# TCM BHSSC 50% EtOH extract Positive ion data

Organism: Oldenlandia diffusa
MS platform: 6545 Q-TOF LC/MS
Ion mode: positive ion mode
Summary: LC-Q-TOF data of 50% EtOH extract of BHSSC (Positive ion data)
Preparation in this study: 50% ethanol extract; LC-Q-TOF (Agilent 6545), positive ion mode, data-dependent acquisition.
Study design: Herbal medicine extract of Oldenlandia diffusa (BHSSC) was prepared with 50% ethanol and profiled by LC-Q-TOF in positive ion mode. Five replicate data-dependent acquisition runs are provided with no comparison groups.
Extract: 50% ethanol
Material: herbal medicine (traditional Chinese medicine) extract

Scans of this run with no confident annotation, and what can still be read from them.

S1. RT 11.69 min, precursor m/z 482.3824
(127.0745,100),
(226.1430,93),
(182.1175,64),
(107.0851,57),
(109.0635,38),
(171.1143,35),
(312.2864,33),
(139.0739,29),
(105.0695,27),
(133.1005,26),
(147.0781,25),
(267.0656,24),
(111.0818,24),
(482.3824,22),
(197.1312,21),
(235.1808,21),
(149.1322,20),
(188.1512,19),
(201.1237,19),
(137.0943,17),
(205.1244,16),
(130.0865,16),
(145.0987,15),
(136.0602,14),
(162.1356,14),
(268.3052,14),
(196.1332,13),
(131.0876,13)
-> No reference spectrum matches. No confident formula. Fragments with one fitting formula: 149.1322 C11H17+, 107.0851 C8H11+, 105.0695 C8H9+.

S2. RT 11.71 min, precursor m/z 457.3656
(109.1010,100) <C8H13+>,
(121.1002,94),
(119.0844,63) <C9H11+>,
(135.1154,47) <C10H15+>,
(107.0848,44) <C8H11+>,
(147.1160,44) <C11H15+>,
(133.1005,43),
(171.1164,40) <C13H15+>,
(123.1161,39) <C9H15+>,
(145.1012,38) <C11H13+>,
(189.1629,33) <C14H21+>,
(105.0696,31) <C8H9+>,
(143.0851,30) <C11H11+>,
(157.1005,28) <C12H13+>,
(125.0962,24) <C8H13O+>,
(297.2177,24) <C21H29O+>,
(108.0891,23),
(439.3594,22) <C30H47O2+ loss of H2O>,
(175.1486,22) <C13H19+>,
(161.1322,21) <C12H17+>,
(187.1487,19) <C14H19+>,
(149.0974,17),
(131.0839,17) <C10H11+>,
(124.0889,16),
(165.0901,16) <C10H13O2+>,
(185.1333,16) <C14H17+>,
(149.1318,15) <C11H17+>,
(229.1533,15)
-> C30H49O3+; most likely C30H48O3 as [M+H]+. No structure assigned. Confidence 0.81.

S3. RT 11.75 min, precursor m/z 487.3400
(109.1010,100) <C8H13+>,
(135.1150,88) <C10H15+>,
(119.0841,81) <C9H11+>,
(133.1004,63),
(121.0995,58),
(131.0856,57) <C10H11+>,
(157.1005,55) <C12H13+>,
(109.0650,51) <C7H9O+>,
(105.0691,45) <C8H9+>,
(143.1069,41) <C8H15O2+>,
(100.9886,41),
(171.1181,39),
(159.1162,37) <C12H15+>,
(147.1156,35) <C11H15+>,
(187.1466,35) <C14H19+>,
(138.0629,33),
(269.1856,32),
(147.0420,32),
(161.1297,31),
(139.0760,29) <C8H11O2+>,
(163.1105,28) <C11H15O+>,
(177.1631,26) <C13H21+>,
(371.2578,25) <C24H35O3+>,
(283.1674,25) <C19H23O2+>,
(295.2436,25) <C22H31+>,
(127.0758,24) <C7H11O2+>,
(178.0792,23),
(207.0631,23) <C11H11O4+>
-> Ion formula probably C30H47O5+. Confidence 0.81.

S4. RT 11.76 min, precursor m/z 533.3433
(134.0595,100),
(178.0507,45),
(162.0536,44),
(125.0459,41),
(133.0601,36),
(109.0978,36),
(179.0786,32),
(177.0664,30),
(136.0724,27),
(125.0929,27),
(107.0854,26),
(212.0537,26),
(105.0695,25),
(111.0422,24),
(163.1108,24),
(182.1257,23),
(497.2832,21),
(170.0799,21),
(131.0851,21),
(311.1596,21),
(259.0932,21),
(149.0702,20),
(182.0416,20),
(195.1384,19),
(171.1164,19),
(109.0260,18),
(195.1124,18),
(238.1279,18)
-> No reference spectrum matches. No confident formula. Fragments with one fitting formula: 171.1164 C13H15+, 131.0851 C10H11+, 107.0854 C8H11+, 105.0695 C8H9+.

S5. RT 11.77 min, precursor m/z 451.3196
(159.1174,100) <C12H15+>,
(161.1325,88) <C12H17+>,
(163.1474,79) <C12H19+>,
(117.0703,70) <C9H9+>,
(131.0862,70) <C10H11+>,
(148.0441,66),
(109.1009,52) <C8H13+>,
(119.0843,47) <C9H11+>,
(107.0878,44),
(173.1323,44) <C13H17+>,
(143.0873,44),
(123.1166,43) <C9H15+>,
(133.1030,42),
(217.1595,40) <C15H21O+>,
(145.1015,38) <C11H13+>,
(187.1474,38) <C14H19+>,
(105.0701,34) <C8H9+>,
(247.1438,33),
(111.0416,33),
(171.1140,32),
(142.0799,31),
(211.1426,30),
(137.0952,29) <C9H13O+>,
(132.0853,29),
(108.0853,28),
(147.1171,27) <C11H15+>,
(147.0403,26),
(284.1507,25)
-> Ion formula probably C30H43O3+. Confidence 0.85.

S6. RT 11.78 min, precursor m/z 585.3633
(155.0696,100) <C8H11O3+>,
(241.1420,70) <C13H21O4+>,
(327.2137,60) <C18H31O5+>,
(173.1333,59) <C13H17+>,
(127.0725,41),
(139.0733,34),
(109.0646,30) <C7H9O+>,
(109.1006,29) <C8H13+>,
(585.3672,29) <precursor>,
(433.1642,25),
(107.0883,22),
(145.0997,21) <C11H13+>,
(233.0291,18) <C8H9O8+>,
(309.1477,16) <C20H21O3+>,
(159.0430,16) <C10H7O2+>,
(121.1013,15),
(267.1718,13) <C19H23O+>,
(184.0763,13),
(223.1342,12),
(583.3868,11),
(125.0575,10),
(155.0142,10),
(119.0484,9) <C8H7O+>,
(567.4400,9),
(135.1157,8) <C10H15+>,
(261.1836,8) <C17H25O2+>,
(397.1150,8),
(157.0634,8) <C11H9O+>
-> Ion formula probably C31H53O10+. Confidence 0.57.
Chance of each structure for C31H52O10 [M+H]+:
- 0.15 CCCOC(C)OC(=O)C1CCCCC1C(=O)OCCCCCOC(=O)C1CCCCC1C(=O)OC(C)OCCC
- 0.03 Lyngbouilloside, CCC=CC=CCCC1(C)CC(O)C(C)CCC2CC(OC3OC(C)C(OC)C(O)C3OC)CC(O)(CC(=O)O1)O2
- 0.82 something else

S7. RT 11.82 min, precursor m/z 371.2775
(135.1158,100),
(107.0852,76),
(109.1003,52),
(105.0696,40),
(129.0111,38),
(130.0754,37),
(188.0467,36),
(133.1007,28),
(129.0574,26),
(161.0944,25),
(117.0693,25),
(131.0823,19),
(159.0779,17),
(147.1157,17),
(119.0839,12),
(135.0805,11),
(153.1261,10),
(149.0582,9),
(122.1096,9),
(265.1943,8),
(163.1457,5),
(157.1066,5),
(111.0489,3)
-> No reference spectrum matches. No confident formula. Fragments with one fitting formula: 117.0693 C9H9+, 107.0852 C8H11+, 105.0696 C8H9+.

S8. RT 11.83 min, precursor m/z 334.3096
(290.2826,100) <C20H36N+ loss of C2H4O>,
(334.3097,52) <precursor>,
(145.0645,25),
(316.3009,17) <C22H38N+ loss of H2O>,
(124.0857,12),
(133.0885,12),
(176.1386,11),
(135.0818,9),
(106.0645,7) <C7H8N+>,
(162.0304,7),
(120.0819,6),
(108.0876,4),
(257.0938,4),
(150.0927,3),
(123.0690,3),
(290.7682,2)
-> Ion formula probably C22H40NO+. Confidence 0.78.

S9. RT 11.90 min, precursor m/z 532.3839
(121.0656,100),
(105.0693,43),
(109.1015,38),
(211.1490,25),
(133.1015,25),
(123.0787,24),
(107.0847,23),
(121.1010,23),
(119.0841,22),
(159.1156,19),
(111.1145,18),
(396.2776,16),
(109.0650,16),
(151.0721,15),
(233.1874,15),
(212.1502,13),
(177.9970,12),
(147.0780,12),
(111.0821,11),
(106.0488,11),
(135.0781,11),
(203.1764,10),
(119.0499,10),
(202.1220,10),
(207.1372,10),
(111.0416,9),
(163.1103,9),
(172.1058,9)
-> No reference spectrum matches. No confident formula. Fragments with one fitting formula: 109.1015 C8H13+, 106.0488 C3H8NO3+, 105.0693 C8H9+.

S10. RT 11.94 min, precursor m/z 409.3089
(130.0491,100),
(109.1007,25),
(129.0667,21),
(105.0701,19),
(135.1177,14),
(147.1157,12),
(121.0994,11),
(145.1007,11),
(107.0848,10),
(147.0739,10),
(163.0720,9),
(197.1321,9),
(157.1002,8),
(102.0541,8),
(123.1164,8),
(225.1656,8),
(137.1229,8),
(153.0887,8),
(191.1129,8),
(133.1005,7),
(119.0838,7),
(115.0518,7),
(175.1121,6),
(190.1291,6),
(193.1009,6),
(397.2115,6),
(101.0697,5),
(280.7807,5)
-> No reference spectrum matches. Ranked ion formulas (unconfirmed): C20H45N2O4S+, score 0.08. Fragments with one fitting formula: 145.1007 C11H13+, 135.1177 C10H15+, 123.1164 C9H15+, 109.1007 C8H13+, 105.0701 C8H9+, 102.0541 C4H8NO2+, 101.0697 C4H9N2O+.

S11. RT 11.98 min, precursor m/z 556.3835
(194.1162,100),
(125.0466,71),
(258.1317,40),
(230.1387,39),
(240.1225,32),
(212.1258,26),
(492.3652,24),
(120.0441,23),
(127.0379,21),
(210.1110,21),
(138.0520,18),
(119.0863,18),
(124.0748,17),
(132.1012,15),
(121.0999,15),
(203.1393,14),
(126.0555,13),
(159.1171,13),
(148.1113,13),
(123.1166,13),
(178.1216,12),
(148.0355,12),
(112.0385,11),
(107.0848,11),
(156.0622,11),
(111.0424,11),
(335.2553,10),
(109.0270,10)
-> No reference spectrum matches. No confident formula. Losses from the precursor: CH2O2 + H2O to 492.3652. Fragments with one fitting formula: 159.1171 C12H15+, 148.1113 C10H14N+, 126.0555 C6H8NO2+, 123.1166 C9H15+.

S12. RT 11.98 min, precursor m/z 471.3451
(107.0852,100) <C8H11+>,
(105.0696,54) <C8H9+>,
(121.1000,40),
(123.1168,39) <C9H15+>,
(145.1012,36) <C11H13+>,
(175.1475,30) <C13H19+>,
(133.1005,26),
(135.1176,26) <C10H15+>,
(123.0807,25) <C8H11O+>,
(147.0781,22),
(170.1095,22),
(159.1172,20) <C12H15+>,
(173.1323,20) <C13H17+>,
(189.1653,19),
(168.0928,19),
(147.1157,19) <C11H15+>,
(189.1246,19),
(152.1139,17),
(109.1012,16) <C8H13+>,
(157.1015,15) <C12H13+>,
(223.1452,14),
(181.0775,14),
(329.2229,13),
(197.1283,13),
(143.0846,12) <C11H11+>,
(254.1505,12),
(199.1136,12),
(151.0753,12) <C9H11O2+>
-> C30H47O4+; most likely C30H46O4 as [M+H]+. No structure assigned. Confidence 0.71.
Chance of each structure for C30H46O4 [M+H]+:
- 0.19 enoxolone, CC1(C(=O)O)CCC2(C)CCC3(C)C(=CC(=O)C4C5(C)CCC(O)C(C)(C)C5CCC43C)C2C1
- 0.07 Orbifomitellic acid, CC(C)=CCCC(C)C1CCC2(C)C3=C(CCC12C)C1(C)CCC(O)C(C)(C(=O)O)C1CC3=O (in silico)
- 0.74 something else

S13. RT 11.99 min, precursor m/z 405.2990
(133.1009,100),
(105.0696,79) <C8H9+>,
(121.0997,71),
(107.0850,60) <C8H11+>,
(119.0846,50) <C9H11+>,
(135.1143,49),
(155.0831,31),
(158.0723,28),
(173.1328,28) <C13H17+>,
(145.1016,27) <C11H13+>,
(107.0481,24) <C7H7O+>,
(199.1482,23) <C15H19+>,
(147.1157,19) <C11H15+>,
(136.0610,19),
(161.1310,18) <C12H17+>,
(159.1172,17) <C12H15+>,
(111.0787,14) <C7H11O+>,
(190.1108,13),
(133.0673,13),
(284.2148,12),
(131.0840,12) <C10H11+>,
(249.1297,11),
(318.3204,11),
(149.0956,10) <C10H13O+>,
(197.1283,10),
(109.0274,10) <C6H5O2+>,
(127.0758,8) <C7H11O2+>,
(171.1140,7)
-> Ion formula probably C25H41O4+. Confidence 0.88.

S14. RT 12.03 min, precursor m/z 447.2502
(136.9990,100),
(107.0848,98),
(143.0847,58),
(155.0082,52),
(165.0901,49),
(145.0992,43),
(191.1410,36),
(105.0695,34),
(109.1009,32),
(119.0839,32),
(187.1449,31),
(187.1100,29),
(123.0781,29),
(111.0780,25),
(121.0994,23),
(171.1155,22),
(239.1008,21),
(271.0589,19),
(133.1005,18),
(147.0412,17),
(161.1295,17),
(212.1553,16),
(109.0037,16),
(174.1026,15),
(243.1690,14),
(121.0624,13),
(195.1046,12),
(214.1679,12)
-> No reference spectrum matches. No confident formula. Fragments with one fitting formula: 109.1009 C8H13+, 105.0695 C8H9+.

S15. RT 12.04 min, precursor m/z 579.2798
(115.0364,100) <C3H8NaO3+>,
(487.0757,71),
(353.2640,70) <C19H38NaO4+>,
(151.1094,66) <C8H16NaO+>,
(107.0848,61) <C8H11+>,
(279.2145,60),
(145.1020,60) <C11H13+>,
(149.0191,54),
(165.0874,48) <C8H14NaO2+>,
(171.1141,48),
(121.0996,45),
(115.0225,43),
(147.1157,42) <C11H15+>,
(166.0478,40),
(135.0814,40),
(159.1172,36) <C12H15+>,
(109.1015,35) <C8H13+>,
(118.0714,34),
(199.1161,34) <C11H19OS+>,
(347.0938,34) <C12H20NaO10+>,
(177.1263,34) <C12H17O+>,
(187.1094,32),
(123.0819,30),
(248.9989,28),
(131.0838,28),
(227.1294,26),
(123.1164,25) <C9H15+>,
(221.1565,24) <C11H25O2S+>
-> Tentatively the lipid SQMG 16:0 (C25H48O11S, [M+Na]+). Another ion of the same compound would help confirm this. Confidence 0.52.
